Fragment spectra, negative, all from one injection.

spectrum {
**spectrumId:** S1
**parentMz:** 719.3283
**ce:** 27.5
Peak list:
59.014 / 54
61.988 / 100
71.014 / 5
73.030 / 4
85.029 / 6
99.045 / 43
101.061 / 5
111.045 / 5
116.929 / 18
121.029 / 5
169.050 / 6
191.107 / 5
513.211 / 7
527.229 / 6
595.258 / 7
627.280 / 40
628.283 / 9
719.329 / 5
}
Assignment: Ion formula probably C37H51O14-.

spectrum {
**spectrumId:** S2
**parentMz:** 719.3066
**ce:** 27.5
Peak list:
59.014 / 16 C2H3O2-
61.988 / 100
85.029 / 5 C4H5O2-
87.045 / 4 C4H7O2-
96.960 / 6
99.045 / 26 C5H7O2-
101.061 / 6 C5H9O2-
116.929 / 8
121.030 / 89 C7H5O2-
147.045 / 8 C9H7O2-
533.254 / 5
551.268 / 4 C32H39O8-
657.308 / 19 C39H45O9- loss of CH2O3
719.304 / 13 precursor
}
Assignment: Ion formula probably C40H47O12-. (p = 0.77).

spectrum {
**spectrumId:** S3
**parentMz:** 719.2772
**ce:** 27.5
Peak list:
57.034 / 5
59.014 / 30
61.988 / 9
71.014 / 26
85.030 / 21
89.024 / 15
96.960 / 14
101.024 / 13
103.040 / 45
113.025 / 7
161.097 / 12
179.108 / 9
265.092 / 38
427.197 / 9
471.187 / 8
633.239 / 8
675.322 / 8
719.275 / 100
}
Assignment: Fragments with one fitting formula: 161.097 C11H13O-, 113.025 C5H5O3-, 103.040 C4H7O3-, 101.024 C4H5O3-, 89.024 C3H5O3-, 85.030 C4H5O2-, 71.014 C3H3O2-, 59.014 C2H3O2-, 57.034 C3H5O-. Often a marker: 113.025 (hexuronic acid or hexose fragment), 89.024 (lactate); isomers are possible. Formula: undetermined. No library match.

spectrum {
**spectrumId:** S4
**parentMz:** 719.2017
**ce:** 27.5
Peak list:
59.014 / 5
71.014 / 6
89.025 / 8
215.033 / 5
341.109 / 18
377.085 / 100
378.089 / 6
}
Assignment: Fragments with one fitting formula: 89.025 C3H5O3-, 71.014 C3H3O2-. Formula: undetermined. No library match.

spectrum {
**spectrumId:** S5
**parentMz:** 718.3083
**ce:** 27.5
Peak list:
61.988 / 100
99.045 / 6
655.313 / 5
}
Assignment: Fragments with one fitting formula: 99.045 C5H7O2-. Formula candidates: C36H48NO14- (95% of fragment height). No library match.

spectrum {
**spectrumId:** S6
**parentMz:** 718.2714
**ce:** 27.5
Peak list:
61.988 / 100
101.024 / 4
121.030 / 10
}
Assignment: Formula candidates: C35H44NO15- (95% of fragment height). If C35H44NO15-: peaks explained: 121.030 C7H5O2-, 101.024 C4H5O3-. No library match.

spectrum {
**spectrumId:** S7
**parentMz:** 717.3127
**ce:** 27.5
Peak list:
59.014 / 100 C2H3O2-
61.988 / 59
71.014 / 8 C3H3O2-
73.029 / 8 C3H5O2-
75.009 / 10 C2H3O3-
85.030 / 50 C4H5O2-
96.960 / 48
99.045 / 42 C5H7O2-
209.118 / 8 C12H17O3-
211.134 / 6 C12H19O3-
511.271 / 10 C30H39O7-
529.282 / 8 C30H41O8-
597.274 / 8 C33H41O10-
639.281 / 29
657.292 / 24 C35H45O12- loss of C2H4O2
659.308 / 34 C35H47O12- loss of C2H2O2
660.310 / 6
717.313 / 29 precursor
}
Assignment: Ion formula probably C37H49O14-. (p = 0.84).

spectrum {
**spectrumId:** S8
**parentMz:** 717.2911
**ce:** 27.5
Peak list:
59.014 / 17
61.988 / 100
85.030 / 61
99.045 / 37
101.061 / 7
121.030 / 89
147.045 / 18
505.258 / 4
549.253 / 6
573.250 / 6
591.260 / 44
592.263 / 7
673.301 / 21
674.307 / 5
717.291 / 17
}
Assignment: Fragments with one fitting formula: 101.061 C5H9O2-, 99.045 C5H7O2-, 85.030 C4H5O2-, 59.014 C2H3O2-. Formula: undetermined. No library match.

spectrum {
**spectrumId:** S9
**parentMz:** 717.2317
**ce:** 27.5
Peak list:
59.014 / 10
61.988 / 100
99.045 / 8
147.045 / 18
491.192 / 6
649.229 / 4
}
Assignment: Fragments with one fitting formula: 99.045 C5H7O2-, 59.014 C2H3O2-. Formula candidates: C37H37N2O13- (92% of fragment height). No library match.

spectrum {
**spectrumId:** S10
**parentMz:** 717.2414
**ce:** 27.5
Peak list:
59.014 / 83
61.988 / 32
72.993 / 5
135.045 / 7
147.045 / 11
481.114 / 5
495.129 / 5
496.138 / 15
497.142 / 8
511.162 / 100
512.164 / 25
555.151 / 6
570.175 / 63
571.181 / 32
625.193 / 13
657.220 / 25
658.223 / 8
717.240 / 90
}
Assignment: Fragments with one fitting formula: 59.014 C2H3O2-. Formula candidates: C36H37N4O12- (90% of fragment height). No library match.

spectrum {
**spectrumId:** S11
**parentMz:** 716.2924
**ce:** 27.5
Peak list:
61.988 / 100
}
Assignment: Formula candidates: C36H46NO14- (100% of fragment height). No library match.

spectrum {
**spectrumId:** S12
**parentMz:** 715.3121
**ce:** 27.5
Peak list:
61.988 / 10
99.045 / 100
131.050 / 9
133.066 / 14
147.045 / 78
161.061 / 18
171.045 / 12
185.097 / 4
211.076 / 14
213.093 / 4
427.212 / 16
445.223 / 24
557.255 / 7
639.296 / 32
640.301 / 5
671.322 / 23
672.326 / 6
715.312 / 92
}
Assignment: Fragments with one fitting formula: 133.066 C9H9O-, 131.050 C9H7O-, 99.045 C5H7O2-. Formula: undetermined. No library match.

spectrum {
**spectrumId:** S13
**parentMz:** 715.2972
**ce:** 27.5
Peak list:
59.014 / 79 C2H3O2-
61.988 / 100
85.029 / 5 C4H5O2-
99.045 / 28 C5H7O2-
121.030 / 17 C7H5O2-
147.045 / 29 C9H7O2-
509.255 / 9 C30H37O7-
527.266 / 9 C30H39O8-
569.276 / 48 C32H41O9-
570.279 / 9
611.287 / 8 C34H43O10-
655.276 / 20 C35H43O12- loss of C2H4O2
715.307 / 5 precursor
}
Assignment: Composition C37H47O14-; not identified further. (p = 0.93).

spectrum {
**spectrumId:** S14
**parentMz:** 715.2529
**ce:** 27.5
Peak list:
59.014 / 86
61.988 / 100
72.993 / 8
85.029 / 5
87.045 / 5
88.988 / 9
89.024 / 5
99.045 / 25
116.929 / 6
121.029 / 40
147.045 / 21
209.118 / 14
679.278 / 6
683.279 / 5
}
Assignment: Fragments with one fitting formula: 121.029 C7H5O2-, 99.045 C5H7O2-, 72.993 C2HO3-, 59.014 C2H3O2-. Formula candidates: C26H43N4O19- (85% of fragment height). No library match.

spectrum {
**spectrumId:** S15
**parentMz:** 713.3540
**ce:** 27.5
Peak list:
59.014 / 100 C2H3O2-
539.265 / 12 C31H39O8-
}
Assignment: Ion formula probably C39H53O12-. (p = 0.60).

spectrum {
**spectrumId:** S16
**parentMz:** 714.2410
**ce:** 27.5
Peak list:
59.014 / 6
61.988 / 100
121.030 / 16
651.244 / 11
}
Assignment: Formula candidates: C35H40NO15- (86% of fragment height). If C35H40NO15-: main product ions: 121.030 C7H5O2-, 59.014 C2H3O2-. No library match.

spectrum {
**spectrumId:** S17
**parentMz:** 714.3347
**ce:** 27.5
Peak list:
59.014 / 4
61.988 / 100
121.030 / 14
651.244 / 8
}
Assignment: Formula candidates: C34H52NO15- (82% of fragment height). If C34H52NO15-: main product ions: 121.030 C7H5O2-, 59.014 C2H3O2-. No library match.

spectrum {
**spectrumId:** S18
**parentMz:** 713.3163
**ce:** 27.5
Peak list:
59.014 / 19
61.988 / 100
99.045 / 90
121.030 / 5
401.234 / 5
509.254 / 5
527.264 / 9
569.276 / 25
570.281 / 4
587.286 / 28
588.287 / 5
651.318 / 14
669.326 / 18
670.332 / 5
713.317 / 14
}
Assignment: Fragments with one fitting formula: 99.045 C5H7O2-, 59.014 C2H3O2-. Formula: undetermined. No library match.

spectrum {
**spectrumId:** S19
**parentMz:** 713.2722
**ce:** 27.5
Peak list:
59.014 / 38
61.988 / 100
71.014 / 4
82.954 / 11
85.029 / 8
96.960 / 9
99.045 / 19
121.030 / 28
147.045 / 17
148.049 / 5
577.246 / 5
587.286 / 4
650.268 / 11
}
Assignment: Fragments with one fitting formula: 99.045 C5H7O2-, 85.029 C4H5O2-, 59.014 C2H3O2-. Formula: undetermined. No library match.

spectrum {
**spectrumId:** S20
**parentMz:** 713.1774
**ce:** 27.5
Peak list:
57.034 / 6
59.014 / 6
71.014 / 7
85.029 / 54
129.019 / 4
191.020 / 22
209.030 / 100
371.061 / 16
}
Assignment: Fragments with one fitting formula: 85.029 C4H5O2-, 71.014 C3H3O2-, 59.014 C2H3O2-, 57.034 C3H5O-. Formula: undetermined. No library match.

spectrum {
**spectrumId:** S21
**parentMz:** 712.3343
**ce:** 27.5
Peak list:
59.014 / 28 C2H3O2-
61.988 / 100
99.045 / 44 C5H7O2-
630.292 / 9 C33H44NO11- loss of C5H6O
680.307 / 25
681.310 / 5
}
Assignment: Ion formula probably C38H50NO12-. (p = 0.51).

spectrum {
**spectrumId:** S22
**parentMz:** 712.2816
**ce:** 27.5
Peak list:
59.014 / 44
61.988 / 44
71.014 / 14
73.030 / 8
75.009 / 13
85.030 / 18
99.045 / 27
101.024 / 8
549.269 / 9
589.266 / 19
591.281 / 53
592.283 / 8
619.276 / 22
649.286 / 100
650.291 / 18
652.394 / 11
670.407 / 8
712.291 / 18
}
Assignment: Fragments with one fitting formula: 101.024 C4H5O3-, 99.045 C5H7O2-, 85.030 C4H5O2-, 75.009 C2H3O3-, 73.030 C3H5O2-, 71.014 C3H3O2-, 59.014 C2H3O2-. Formula candidates: C26H51NO19P- (90% of fragment height). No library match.

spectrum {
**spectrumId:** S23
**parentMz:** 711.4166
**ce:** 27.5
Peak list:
59.014 / 71 C2H3O2-
61.988 / 7
71.014 / 44 C3H3O2-
73.029 / 10 C3H5O2-
83.014 / 7 C4H3O2-
85.029 / 22 C4H5O2-
89.024 / 15 C3H5O3-
95.014 / 5 C5H3O2-
101.024 / 28 C4H5O3-
113.025 / 21 C5H5O3-
345.301 / 5
489.344 / 5 C26H49O8-
507.354 / 9 C26H51O9-
651.396 / 100
652.399 / 18
669.406 / 61 C32H61O14- loss of C2H2O
670.410 / 11
711.420 / 23 precursor
}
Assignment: Composition C34H63O15-; not identified further. (p = 0.97).

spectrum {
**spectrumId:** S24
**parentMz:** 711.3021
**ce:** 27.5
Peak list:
59.014 / 100 C2H3O2-
61.988 / 59
99.045 / 7 C5H7O2-
121.030 / 10 C7H5O2-
147.045 / 62 C9H7O2-
429.192 / 8 C24H29O7-
559.235 / 5 C33H35O8-
561.250 / 16 C33H37O8-
591.260 / 9 C34H39O9-
593.277 / 10 C34H41O9-
619.257 / 4 C35H39O10- loss of C3H8O3
633.271 / 9 C36H41O10- loss of C2H6O3
651.279 / 5
711.301 / 24 precursor
}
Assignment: Ion formula probably C38H47O13-. (p = 0.78).

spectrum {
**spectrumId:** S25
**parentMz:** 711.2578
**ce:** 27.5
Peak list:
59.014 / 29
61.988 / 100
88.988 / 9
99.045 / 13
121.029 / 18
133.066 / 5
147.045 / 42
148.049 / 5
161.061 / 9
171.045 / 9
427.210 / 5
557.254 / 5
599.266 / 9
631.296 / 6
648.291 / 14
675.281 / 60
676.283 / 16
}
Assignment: Fragments with one fitting formula: 121.029 C7H5O2-, 99.045 C5H7O2-, 59.014 C2H3O2-. Formula: undetermined. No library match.

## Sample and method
Study organism: Melia azedarach
Acquired on: Q Exactive
Project: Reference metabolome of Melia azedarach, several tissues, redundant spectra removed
